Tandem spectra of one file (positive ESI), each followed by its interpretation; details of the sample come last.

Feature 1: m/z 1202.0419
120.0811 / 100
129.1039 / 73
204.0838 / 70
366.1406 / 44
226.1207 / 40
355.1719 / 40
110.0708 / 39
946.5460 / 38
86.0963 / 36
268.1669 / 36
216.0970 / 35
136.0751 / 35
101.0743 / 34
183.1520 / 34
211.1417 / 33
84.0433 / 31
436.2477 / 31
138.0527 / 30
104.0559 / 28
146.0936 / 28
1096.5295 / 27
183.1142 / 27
Small ions: 129.1039 C6H13N2O+, 86.0963 C5H12N+. Retention 300 s.

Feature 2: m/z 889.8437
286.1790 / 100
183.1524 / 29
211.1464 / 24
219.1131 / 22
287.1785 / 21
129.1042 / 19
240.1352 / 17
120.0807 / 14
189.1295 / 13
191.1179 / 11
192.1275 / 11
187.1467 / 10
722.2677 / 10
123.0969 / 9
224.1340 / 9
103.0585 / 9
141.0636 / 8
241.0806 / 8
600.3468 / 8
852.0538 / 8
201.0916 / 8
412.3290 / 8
Unknown. Retention 220 s.

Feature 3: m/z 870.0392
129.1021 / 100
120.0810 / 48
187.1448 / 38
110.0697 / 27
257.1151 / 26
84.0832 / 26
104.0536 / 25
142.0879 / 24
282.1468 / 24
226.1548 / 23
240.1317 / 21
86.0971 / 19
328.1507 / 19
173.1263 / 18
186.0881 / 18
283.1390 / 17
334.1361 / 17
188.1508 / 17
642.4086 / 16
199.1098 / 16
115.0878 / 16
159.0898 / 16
Small ions: 142.0879 C7H12NO2+, 115.0878 C5H11N2O+, 86.0971 C5H12N+. Retention 286 s.

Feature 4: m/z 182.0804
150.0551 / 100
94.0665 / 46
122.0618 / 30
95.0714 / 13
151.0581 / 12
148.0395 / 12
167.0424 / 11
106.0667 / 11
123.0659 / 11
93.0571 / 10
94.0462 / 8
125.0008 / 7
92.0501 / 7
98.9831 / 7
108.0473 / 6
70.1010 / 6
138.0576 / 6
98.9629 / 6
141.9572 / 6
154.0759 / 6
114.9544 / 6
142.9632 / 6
Ion formula probably C9H12NO3+. Retention 31 s.
Fragment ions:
- 92.0501: C6H6N+ loss of C3H6O3
- 94.0665: C6H8N+ loss of C3H4O3
- 106.0667: C7H8N+ loss of C2H4O3
- 122.0618: C7H8NO+ loss of C2H4O2
- 148.0395: C8H6NO2+ loss of CH6O
- 150.0551: C8H8NO2+ loss of CH4O

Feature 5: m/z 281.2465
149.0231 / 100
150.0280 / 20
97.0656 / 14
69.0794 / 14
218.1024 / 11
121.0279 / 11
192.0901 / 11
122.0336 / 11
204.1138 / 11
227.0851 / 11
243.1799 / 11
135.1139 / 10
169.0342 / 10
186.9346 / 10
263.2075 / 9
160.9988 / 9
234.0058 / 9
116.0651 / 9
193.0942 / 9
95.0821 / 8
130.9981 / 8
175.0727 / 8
Ion formula probably C18H33O2+. This scan alone may not settle the call. Some main peaks are unassigned, so the spectrum may be mixed. Retention 452 s.

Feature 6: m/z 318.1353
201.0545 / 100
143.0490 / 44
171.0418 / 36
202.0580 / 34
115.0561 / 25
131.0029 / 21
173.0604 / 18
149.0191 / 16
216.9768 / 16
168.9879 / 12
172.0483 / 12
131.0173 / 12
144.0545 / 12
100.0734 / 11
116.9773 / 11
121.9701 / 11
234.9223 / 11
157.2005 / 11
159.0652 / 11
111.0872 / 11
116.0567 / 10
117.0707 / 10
Composition C17H20NO5+; not identified further. Retention 285 s.

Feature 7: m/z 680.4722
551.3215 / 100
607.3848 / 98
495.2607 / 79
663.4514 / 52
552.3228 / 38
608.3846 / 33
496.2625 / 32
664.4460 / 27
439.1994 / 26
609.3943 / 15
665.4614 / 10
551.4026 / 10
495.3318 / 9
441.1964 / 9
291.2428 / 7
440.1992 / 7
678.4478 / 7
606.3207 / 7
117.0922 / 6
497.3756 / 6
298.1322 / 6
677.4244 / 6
Tentative formulas, best first: C38H66NO9+ 0.28. Retention 695 s.

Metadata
Species: Homo sapiens
MS platform: maXis
Method: RPLC positive mode, maXis impact HD
Material: breast milk
Study: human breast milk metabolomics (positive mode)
Keywords: breast milk, prenatal, drugs
Repository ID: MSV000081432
